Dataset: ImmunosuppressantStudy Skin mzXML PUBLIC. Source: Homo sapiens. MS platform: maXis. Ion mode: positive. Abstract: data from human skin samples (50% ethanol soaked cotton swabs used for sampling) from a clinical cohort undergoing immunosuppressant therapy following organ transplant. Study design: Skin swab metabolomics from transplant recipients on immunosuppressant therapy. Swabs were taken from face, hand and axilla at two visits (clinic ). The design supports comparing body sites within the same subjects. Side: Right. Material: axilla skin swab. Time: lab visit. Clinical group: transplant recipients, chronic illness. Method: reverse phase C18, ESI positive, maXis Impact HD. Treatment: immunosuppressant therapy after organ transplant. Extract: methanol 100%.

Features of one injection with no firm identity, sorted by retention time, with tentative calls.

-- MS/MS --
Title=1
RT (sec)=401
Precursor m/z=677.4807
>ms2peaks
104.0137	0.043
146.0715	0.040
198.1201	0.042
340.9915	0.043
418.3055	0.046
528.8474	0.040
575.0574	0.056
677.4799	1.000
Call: The ion is C34H70NaO11+. Another ion of the same compound would help confirm this.

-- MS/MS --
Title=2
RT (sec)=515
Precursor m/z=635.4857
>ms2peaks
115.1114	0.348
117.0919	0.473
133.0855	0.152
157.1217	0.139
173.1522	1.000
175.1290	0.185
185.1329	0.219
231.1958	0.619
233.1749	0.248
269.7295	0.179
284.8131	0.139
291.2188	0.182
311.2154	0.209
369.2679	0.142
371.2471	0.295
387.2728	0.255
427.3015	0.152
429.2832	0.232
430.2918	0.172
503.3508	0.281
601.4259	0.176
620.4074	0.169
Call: Ion formula probably C38H67O7+. This scan alone may not settle the call.

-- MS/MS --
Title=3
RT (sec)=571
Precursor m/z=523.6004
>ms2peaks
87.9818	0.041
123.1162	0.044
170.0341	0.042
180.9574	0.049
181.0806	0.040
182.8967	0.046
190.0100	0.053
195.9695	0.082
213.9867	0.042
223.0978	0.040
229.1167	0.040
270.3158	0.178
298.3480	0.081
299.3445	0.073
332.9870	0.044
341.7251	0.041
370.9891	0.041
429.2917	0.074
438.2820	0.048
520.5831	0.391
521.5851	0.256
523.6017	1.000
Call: The ion is C36H76N+. The selected precursor is its M+1 isotope peak.
